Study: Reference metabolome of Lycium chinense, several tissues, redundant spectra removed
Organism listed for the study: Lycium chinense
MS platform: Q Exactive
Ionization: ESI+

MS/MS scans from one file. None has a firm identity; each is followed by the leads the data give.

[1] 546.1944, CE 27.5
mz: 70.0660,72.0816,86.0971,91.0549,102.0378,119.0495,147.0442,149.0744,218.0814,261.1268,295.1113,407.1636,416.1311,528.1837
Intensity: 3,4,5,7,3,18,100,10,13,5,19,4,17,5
annotation: -,C4H10N+,C5H12N+,C7H7+,-,C8H7O+,C9H7O2+,C5H13N2OS+,C12H12NO3+,-,-,-,C17H26N3O5S2+ (loss of C6H10O3),C23H34N3O7S2+ (loss of H2O)
Call: Likely formula C23H35N3O8S2 ([M+H]+, ion C23H36N3O8S2+). Confidence 0.80.
Possible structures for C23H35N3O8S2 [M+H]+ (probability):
  0.13 CC(C)(CO)C(O)C(=O)NCCC(=O)NCCSC(=O)CC(SCC(N)C(=O)O)c1ccc(O)cc1 (in silico)
  0.87 none of these

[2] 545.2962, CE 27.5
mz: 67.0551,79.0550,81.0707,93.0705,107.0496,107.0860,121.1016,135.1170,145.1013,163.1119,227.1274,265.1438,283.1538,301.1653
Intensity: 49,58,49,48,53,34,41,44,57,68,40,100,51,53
annotation: C5H7+,C6H7+,C6H9+,C7H9+,C7H7O+,C8H11+,C9H13+,C10H15+,C11H13+,C11H15O+,-,C15H21O4+,-,C15H25O6+
Call: Likely formula C27H44O11 ([M+H]+, ion C27H45O11+). Confidence 0.85.

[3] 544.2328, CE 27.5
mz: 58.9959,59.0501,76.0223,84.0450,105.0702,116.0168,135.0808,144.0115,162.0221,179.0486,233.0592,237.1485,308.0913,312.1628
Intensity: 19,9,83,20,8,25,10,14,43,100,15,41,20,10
annotation: C2H3S+,C3H7O+,C2H6NS+,C4H6NO+,C8H9+,C4H6NOS+,C9H11O+,C5H6NO2S+,C5H8NO3S+,C5H11N2O3S+,C8H13N2O4S+,C14H21O3+,C10H18N3O6S+,C16H26NO3S+
Call: Likely formula C24H37N3O9S ([M+H]+, ion C24H38N3O9S+). Class: Carboxylic acids and derivatives. Confidence 0.85.

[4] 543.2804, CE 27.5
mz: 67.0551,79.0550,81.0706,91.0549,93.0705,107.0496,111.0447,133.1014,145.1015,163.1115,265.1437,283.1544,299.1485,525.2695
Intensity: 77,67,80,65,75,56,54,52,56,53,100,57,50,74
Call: By mass alone: 145.1015 C11H13+, 133.1014 C10H13+, 111.0447 C6H7O2+, 107.0496 C7H7O+, 93.0705 C7H9+, 91.0549 C7H7+, 81.0706 C6H9+, 79.0550 C6H7+. Possible markers: 91.0549 (benzyl or tropylium). Formula: undetermined. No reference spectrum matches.

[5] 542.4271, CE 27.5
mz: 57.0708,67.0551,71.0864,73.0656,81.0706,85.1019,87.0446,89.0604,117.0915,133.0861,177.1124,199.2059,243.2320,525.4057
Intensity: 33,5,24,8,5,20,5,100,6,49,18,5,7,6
annotation: C4H9+,C5H7+,C5H11+,C4H9O+,C6H9+,C6H13+,C4H7O2+,C4H9O2+,C6H13O2+,C6H13O3+,C8H17O4+,C13H27O+,C15H31O2+,-
Call: [M+NH4]+ of C27H56O9; a weak lead is CCCCCCCCCCCOCCOCCOCCOCCOCCOCCOCCOCCO or something close to it. Class: Organooxygen compounds. Confidence 0.59.
Possible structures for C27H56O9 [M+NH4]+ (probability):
  0.59 CCCCCCCCCCCOCCOCCOCCOCCOCCOCCOCCOCCO
  0.41 none of these

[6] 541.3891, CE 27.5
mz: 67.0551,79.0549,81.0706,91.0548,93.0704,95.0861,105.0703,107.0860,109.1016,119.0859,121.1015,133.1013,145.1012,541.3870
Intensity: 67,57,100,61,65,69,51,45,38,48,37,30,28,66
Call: By mass alone: 145.1012 C11H13+, 133.1013 C10H13+, 121.1015 C9H13+, 119.0859 C9H11+, 109.1016 C8H13+, 107.0860 C8H11+, 105.0703 C8H9+, 95.0861 C7H11+, 93.0704 C7H9+, 91.0548 C7H7+, 81.0706 C6H9+, 79.0549 C6H7+. Possible markers: 91.0548 (benzyl or tropylium). Formula: undetermined. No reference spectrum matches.

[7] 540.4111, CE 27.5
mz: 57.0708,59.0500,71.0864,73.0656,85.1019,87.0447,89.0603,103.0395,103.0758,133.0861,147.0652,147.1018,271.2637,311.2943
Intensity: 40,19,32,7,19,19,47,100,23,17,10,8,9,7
annotation: C4H9+,C3H7O+,C5H11+,C4H9O+,C6H13+,C4H7O2+,C4H9O2+,C4H7O3+,C5H11O2+,C6H13O3+,C6H11O4+,C7H15O3+,C17H35O2+,-
Call: [M+NH4]+ of C27H54O9; a weak lead is CCCCCCCCCCCCCOCCOCCOCCOCCOCCOCCOCC(=O)O or something close to it. Class: Carboxylic acids and derivatives. Confidence 0.67.
Possible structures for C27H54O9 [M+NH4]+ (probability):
  0.67 CCCCCCCCCCCCCOCCOCCOCCOCCOCCOCCOCC(=O)O
  0.33 none of these

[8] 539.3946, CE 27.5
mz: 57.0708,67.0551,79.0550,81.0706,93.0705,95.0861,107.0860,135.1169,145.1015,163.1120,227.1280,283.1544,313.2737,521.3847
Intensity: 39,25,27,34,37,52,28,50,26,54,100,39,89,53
annotation: C4H9+,C5H7+,C6H7+,C6H9+,C7H9+,C7H11+,C8H11+,C10H15+,C11H13+,C11H15O+,C12H19O4+,C15H23O5+,C19H37O3+,C31H53O6+ (loss of H2O)
Call: Ion formula probably C31H55O7+.

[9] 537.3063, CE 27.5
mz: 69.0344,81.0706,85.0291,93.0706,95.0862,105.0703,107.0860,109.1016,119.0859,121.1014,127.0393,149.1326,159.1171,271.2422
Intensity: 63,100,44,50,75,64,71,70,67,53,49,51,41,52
annotation: C4H5O+,C6H9+,C4H5O2+,C7H9+,C7H11+,C8H9+,C8H11+,C8H13+,C9H11+,C9H13+,C6H7O3+,C11H17+,C12H15+,C20H31+
Call: Ion formula probably C29H45O9+. Confidence 0.81.

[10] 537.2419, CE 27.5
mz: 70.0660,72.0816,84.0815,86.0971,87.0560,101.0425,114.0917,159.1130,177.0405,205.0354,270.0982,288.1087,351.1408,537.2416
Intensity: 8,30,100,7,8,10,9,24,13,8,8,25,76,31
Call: By mass alone: 159.1130 C7H15N2O2+, 114.0917 C6H12NO+, 87.0560 C3H7N2O+, 86.0971 C5H12N+, 84.0815 C5H10N+. Possible markers: 84.0815 (lysine or pipecolate immonium). Formula: undetermined. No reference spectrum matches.

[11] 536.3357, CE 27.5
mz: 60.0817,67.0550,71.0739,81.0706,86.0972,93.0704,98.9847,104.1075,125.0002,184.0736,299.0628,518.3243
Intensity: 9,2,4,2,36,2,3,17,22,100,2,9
annotation: C3H10N+,-,-,-,C5H12N+,-,-,C5H14NO+,C2H6O4P+,C5H15NO4P+,-,C26H49NO7P+ (loss of H2O)
Call: Likely formula C26H50NO8P ([M+H]+, ion C26H51NO8P+). Class: Glycerophospholipids. Confidence 0.98.

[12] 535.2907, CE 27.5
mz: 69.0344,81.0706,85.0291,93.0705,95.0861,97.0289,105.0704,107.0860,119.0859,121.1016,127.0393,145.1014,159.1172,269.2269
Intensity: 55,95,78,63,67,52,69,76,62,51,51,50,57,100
annotation: C4H5O+,C6H9+,C4H5O2+,C7H9+,C7H11+,C5H5O2+,C8H9+,C8H11+,C9H11+,C9H13+,C6H7O3+,C11H13+,C12H15+,C20H29+
Call: Ion formula probably C29H43O9+. Confidence 0.78.

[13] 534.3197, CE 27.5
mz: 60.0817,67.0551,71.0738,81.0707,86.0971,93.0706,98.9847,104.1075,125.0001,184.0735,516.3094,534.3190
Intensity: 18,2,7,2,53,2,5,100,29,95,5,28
annotation: C3H10N+,-,-,-,C5H12N+,-,H4O4P+,C5H14NO+,C2H6O4P+,C5H15NO4P+,C26H47NO7P+ (loss of H2O),C26H49NO8P+ (precursor)
Call: Likely the lipid PC 18:2 (C26H48NO8P, [M+H]+). Confidence 0.87.

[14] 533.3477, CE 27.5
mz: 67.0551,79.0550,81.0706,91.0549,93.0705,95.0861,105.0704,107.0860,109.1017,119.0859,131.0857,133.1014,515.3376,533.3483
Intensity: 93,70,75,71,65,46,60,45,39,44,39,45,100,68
annotation: C5H7+,C6H7+,C6H9+,C7H7+,C7H9+,C7H11+,C8H9+,C8H11+,C8H13+,C9H11+,C10H11+,C10H13+,C31H47O6+ (loss of H2O),C31H49O7+ (precursor)
Call: Ion formula probably C31H49O7+. Confidence 0.81.

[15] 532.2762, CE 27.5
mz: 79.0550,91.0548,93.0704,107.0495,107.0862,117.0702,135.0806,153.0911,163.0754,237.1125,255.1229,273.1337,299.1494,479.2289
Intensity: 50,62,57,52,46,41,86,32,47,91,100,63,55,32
annotation: C6H7+,C7H7+,C7H9+,C7H7O+,C8H11+,C9H9+,C9H11O+,C9H13O2+,C10H11O2+,C13H17O4+,C13H19O5+,C13H21O6+,C15H23O6+,C26H31N4O5+ (loss of 2 H2O + NH3)
Call: Ion formula probably C26H38N5O7+. The call may need more than this one scan. Confidence 0.60.

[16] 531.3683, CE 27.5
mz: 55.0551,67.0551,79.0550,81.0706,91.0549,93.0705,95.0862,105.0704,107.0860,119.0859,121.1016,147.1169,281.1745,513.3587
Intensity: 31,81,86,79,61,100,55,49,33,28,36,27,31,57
annotation: C4H7+,C5H7+,C6H7+,C6H9+,C7H7+,C7H9+,C7H11+,C8H9+,C8H11+,C9H11+,C9H13+,C11H15+,-,C32H49O5+ (loss of H2O)
Call: Likely formula C32H50O6 ([M+H]+, ion C32H51O6+). Confidence 0.76.

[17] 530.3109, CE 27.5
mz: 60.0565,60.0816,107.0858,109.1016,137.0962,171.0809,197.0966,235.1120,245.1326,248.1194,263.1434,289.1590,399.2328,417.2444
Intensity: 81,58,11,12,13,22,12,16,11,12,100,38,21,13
annotation: -,-,C8H11+,C8H13+,C9H13O+,C12H11O+,C14H13O+,C17H15O+,C19H17+,C18H16O+•,C19H19O+,C21H21O+,C28H31O2+ (loss of C2H13NO5),C28H33O3+ (loss of C2H11NO4)
Call: Ion formula probably C30H44NO7+. Confidence 0.83.

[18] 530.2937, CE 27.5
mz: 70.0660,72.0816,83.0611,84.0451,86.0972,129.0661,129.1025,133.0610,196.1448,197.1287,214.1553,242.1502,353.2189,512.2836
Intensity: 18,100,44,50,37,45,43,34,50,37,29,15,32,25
annotation: C4H8N+,C4H10N+,C4H7N2+,C4H6NO+,C5H12N+,C5H9N2O2+,C6H13N2O+,C4H9N2O3+,C10H18N3O+,C10H17N2O2+,C10H20N3O2+,C11H20N3O3+,-,C22H38N7O7+ (loss of H2O)
Call: Ion formula probably C22H40N7O8+. Confidence 0.59.

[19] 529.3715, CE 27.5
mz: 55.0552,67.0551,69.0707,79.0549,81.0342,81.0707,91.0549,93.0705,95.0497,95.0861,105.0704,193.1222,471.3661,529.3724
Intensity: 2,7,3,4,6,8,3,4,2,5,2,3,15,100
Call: By mass alone: 105.0704 C8H9+, 95.0861 C7H11+, 95.0497 C6H7O+, 93.0705 C7H9+, 91.0549 C7H7+, 81.0707 C6H9+, 81.0342 C5H5O+, 79.0549 C6H7+. Possible markers: 91.0549 (benzyl or tropylium). Formula: undetermined. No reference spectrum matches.

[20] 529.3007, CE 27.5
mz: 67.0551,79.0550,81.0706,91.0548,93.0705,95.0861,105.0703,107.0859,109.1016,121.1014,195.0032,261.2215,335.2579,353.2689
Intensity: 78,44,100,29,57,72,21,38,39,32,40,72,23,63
annotation: C5H7+,C6H7+,C6H9+,C7H7+,C7H9+,C7H11+,C8H9+,C8H11+,C8H13+,C9H13+,-,C18H29O+,C21H35O3+ (loss of C6H10O7),C21H37O4+ (loss of C6H8O6)
Call: Likely formula C27H44O10 ([M+H]+, ion C27H45O10+). Class: Fatty Acyls. Confidence 0.82.
Possible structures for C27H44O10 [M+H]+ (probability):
  0.13 CCC=CCC=CCC=CCCCCCCCC(=O)OCC(O)COC1OC(C(=O)O)C(O)C(O)C1O (in silico)
  0.87 none of these

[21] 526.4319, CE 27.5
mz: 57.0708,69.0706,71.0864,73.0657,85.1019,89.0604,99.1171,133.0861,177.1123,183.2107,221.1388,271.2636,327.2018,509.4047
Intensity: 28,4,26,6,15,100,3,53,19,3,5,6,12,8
annotation: C4H9+,C5H9+,C5H11+,C4H9O+,C6H13+,-,-,-,-,-,-,C17H35O2+,C14H31O8+ (loss of C13H29N),C27H57O8+ (loss of NH3)
Call: [M+NH4]+ of C27H56O8; a weak lead is CCCCCCCCCCCCCOCCOCCOCCOCCOCCOCCOCCO or something close to it. Class: Organooxygen compounds. Confidence 0.69.
Possible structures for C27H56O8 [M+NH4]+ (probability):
  0.69 CCCCCCCCCCCCCOCCOCCOCCOCCOCCOCCOCCO
  0.04 CC(C)CCCCCCCCCCOCCOCCOCCOCCOCCOCCOCCO
  0.27 none of these

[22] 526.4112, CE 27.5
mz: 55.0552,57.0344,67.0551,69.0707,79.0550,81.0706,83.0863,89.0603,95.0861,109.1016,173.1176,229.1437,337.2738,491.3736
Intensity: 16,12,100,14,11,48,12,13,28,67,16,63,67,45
annotation: C4H7+,C3H5O+,C5H7+,C5H9+,C6H7+,C6H9+,C6H11+,-,C7H11+,C8H13+,C9H17O3+,C12H21O4+,C21H37O3+ (loss of C9H19NO3),C30H51O5+ (loss of H2O + NH3)
Call: Ion formula probably C30H56NO6+.

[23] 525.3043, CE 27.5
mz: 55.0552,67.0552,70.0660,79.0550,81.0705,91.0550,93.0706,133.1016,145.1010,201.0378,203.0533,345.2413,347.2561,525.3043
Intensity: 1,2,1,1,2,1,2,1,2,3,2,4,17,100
annotation: C4H7+,C5H7+,-,C6H7+,C6H9+,C7H7+,C7H9+,C10H13+,C11H13+,C6H10NaO6+,C6H12NaO6+,C20H34NaO3+ (loss of C6H12O6),C20H36NaO3+ (loss of C6H10O6),C26H46NaO9+ (precursor)
Call: Ion formula probably C26H46NaO9+. The call may need more than this one scan. Confidence 0.72.

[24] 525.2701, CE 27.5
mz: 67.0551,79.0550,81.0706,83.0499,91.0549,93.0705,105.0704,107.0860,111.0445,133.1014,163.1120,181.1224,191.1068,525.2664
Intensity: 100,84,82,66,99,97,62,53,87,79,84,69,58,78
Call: By mass alone: 163.1120 C11H15O+, 133.1014 C10H13+, 111.0445 C6H7O2+, 107.0860 C8H11+, 105.0704 C8H9+, 93.0705 C7H9+, 91.0549 C7H7+, 83.0499 C5H7O+, 81.0706 C6H9+, 79.0550 C6H7+. Possible markers: 91.0549 (benzyl or tropylium). Formula: undetermined. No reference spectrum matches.

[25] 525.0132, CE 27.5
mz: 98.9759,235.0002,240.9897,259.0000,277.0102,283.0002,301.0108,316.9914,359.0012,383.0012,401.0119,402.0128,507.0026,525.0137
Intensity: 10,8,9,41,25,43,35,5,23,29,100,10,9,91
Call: Formula: undetermined. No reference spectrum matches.

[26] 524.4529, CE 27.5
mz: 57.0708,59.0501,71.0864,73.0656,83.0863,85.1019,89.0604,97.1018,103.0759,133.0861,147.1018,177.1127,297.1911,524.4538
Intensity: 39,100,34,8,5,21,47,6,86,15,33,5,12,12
annotation: C4H9+,C3H7O+,C5H11+,C4H9O+,C6H11+,C6H13+,-,C7H13+,C5H11O2+,-,C7H15O3+,-,C13H29O7+,C28H62NO7+ (precursor)
Call: Likely formula C28H58O7 ([M+NH4]+, ion C28H62NO7+). Confidence 0.83.
Possible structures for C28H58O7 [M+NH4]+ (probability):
  0.49 CCCCCCCCCCCCCCCOCCOCCOCCOCCOCCOCCOC
  0.51 none of these

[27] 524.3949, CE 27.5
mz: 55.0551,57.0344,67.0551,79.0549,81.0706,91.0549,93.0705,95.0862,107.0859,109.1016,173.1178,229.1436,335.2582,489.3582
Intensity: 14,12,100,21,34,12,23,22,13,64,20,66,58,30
annotation: C4H7+,C3H5O+,C5H7+,C6H7+,C6H9+,C7H7+,C7H9+,C7H11+,C8H11+,C8H13+,C9H17O3+,C12H21O4+,C21H35O3+ (loss of C9H19NO3),C30H49O5+ (loss of H2O + NH3)
Call: Ion formula probably C30H54NO6+.

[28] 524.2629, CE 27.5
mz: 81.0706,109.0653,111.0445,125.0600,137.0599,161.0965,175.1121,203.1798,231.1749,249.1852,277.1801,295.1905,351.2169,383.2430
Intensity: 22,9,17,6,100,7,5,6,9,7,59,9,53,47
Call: By mass alone: 125.0600 C7H9O2+, 111.0445 C6H7O2+, 109.0653 C7H9O+, 81.0706 C6H9+. Formula candidates: C23H43NO10P+ (97% of fragment height). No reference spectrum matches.

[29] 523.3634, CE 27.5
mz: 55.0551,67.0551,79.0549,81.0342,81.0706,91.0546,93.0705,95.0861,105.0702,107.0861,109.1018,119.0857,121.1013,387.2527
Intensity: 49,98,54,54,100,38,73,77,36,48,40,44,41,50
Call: By mass alone: 121.1013 C9H13+, 119.0857 C9H11+, 109.1018 C8H13+, 107.0861 C8H11+, 105.0702 C8H9+, 95.0861 C7H11+, 93.0705 C7H9+, 91.0546 C7H7+, 81.0706 C6H9+, 81.0342 C5H5O+, 79.0549 C6H7+. Possible markers: 91.0546 (benzyl or tropylium). Formula: undetermined. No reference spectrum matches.
